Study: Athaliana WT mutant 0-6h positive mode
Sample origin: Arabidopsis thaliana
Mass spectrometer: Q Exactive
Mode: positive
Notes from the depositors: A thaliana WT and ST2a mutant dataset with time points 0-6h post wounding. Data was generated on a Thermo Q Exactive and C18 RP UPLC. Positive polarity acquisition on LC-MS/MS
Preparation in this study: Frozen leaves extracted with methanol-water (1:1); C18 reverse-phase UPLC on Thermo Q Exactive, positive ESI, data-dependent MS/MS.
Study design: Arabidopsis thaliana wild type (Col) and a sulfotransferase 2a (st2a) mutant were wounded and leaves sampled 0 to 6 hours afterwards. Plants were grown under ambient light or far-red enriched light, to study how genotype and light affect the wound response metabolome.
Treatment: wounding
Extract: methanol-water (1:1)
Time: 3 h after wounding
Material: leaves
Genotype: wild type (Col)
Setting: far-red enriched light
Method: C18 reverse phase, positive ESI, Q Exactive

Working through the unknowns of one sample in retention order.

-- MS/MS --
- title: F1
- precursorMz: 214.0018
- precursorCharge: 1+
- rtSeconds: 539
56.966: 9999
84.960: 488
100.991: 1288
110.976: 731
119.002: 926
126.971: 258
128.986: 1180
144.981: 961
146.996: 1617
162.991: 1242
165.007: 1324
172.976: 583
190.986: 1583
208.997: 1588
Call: Likely calcium adduct ion: CaC6H8NO5+.

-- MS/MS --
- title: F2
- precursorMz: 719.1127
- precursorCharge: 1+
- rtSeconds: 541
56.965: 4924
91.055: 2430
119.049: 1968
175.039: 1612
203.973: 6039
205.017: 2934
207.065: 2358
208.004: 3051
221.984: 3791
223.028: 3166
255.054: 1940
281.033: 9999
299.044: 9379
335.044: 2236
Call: By mass alone: 91.055 C7H7+. Commonly read as 91.055 (benzyl or tropylium), though other structures fit. Ranked ion formulas (unconfirmed): C28H31O20S+, score 0.31. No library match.

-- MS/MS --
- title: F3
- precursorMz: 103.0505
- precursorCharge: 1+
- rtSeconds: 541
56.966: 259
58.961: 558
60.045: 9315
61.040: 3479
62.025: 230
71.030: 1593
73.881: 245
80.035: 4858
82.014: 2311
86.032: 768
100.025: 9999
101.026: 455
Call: Neutral losses: C2H2O to 61.040, HNCO to 60.045. By mass alone: 60.045 C2H6NO+. No confident formula. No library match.

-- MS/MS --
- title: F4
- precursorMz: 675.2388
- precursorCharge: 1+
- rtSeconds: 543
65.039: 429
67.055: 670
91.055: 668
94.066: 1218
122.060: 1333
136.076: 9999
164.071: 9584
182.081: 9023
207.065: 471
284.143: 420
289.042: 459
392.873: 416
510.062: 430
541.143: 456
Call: By mass alone: 136.076 C8H10NO+, 122.060 C7H8NO+, 94.066 C6H8N+, 91.055 C7H7+. Commonly read as 136.076 (tyrosine immonium), though other structures fit. Ranked ion formulas (unconfirmed): C32H39N2O14+, score 0.17. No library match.

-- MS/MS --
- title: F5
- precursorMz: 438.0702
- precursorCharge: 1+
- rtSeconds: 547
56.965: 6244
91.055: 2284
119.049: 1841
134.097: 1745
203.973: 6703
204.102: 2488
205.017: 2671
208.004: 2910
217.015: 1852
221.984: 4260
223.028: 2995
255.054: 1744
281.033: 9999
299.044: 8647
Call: Reads as metal adduct ion.

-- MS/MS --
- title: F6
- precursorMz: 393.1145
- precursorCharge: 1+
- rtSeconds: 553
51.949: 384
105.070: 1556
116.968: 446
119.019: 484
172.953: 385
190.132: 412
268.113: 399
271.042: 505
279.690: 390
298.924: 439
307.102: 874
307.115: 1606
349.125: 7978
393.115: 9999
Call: Neutral losses: CO2 to 349.125, C3H2O3 to 307.115. By mass alone: 105.070 C8H9+. No confident formula. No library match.

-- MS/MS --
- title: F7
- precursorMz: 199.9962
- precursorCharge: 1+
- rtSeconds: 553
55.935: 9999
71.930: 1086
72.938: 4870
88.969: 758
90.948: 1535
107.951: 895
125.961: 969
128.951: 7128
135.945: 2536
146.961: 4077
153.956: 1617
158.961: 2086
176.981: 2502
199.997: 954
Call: Reads as inorganic or metal-containing ion.

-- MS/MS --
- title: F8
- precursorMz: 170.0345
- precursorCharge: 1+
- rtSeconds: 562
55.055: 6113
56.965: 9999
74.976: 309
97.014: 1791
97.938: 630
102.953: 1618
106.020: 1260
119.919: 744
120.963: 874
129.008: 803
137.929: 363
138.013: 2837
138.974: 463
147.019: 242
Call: Neutral losses: CH2O2 + H2O to 106.020. No confident formula. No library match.

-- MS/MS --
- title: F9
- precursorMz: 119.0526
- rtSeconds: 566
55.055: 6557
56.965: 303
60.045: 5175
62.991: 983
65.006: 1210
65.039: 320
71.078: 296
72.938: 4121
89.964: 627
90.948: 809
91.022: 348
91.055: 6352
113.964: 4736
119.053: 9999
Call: Neutral losses: C4H8 to 62.991. Ion formula probably C5H11OS+. The call may need more than this one scan.

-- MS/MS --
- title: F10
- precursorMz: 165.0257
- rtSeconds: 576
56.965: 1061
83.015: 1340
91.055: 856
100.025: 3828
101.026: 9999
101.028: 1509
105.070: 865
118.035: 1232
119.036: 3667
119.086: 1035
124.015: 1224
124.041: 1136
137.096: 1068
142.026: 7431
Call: By mass alone: 91.055 C7H7+. No confident formula. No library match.

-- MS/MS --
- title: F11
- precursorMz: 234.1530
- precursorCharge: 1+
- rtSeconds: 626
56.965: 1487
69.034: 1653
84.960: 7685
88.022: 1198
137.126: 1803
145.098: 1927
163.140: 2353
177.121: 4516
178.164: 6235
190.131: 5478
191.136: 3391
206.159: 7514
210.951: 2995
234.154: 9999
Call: Neutral losses: CO to 206.159. No confident formula. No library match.

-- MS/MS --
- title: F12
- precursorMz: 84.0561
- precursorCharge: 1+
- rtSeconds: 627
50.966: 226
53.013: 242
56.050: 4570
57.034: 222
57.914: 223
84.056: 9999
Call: Ion C3H6N3+, likely [M+H]+ of C3H5N3; structure open.

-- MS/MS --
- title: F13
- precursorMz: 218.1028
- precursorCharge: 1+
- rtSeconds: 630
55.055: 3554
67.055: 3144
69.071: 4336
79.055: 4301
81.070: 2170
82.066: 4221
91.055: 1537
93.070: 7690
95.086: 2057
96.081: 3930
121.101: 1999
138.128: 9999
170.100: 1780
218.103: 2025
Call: Neutral losses: CH4S to 170.100. Ion C10H20NS2+, likely [M+H]+ of C10H19NS2; structure open.

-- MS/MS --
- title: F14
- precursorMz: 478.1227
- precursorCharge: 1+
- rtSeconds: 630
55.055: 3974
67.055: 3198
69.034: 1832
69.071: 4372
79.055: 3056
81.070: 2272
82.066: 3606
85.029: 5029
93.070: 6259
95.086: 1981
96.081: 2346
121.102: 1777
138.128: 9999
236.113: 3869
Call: Likely (Methylsulfanyl)octyl glucosinolate, CSCCCCCCCCC(=NOS(=O)(=O)O)SC1OC(CO)C(O)C(O)C1O or a close isomer (C16H31NO9S3, [M+H]+).
Possible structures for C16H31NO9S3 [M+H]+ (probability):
(Methylsulfanyl)octyl glucosinolate, CSCCCCCCCCC(=NOS(=O)(=O)O)SC1OC(CO)C(O)C(O)C1O, p=43%
something else, p=57%

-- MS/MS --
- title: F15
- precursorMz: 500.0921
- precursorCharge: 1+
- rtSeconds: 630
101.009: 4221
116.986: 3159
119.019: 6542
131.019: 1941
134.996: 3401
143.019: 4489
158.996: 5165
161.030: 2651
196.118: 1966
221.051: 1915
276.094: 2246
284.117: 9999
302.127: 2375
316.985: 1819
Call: No confident formula. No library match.
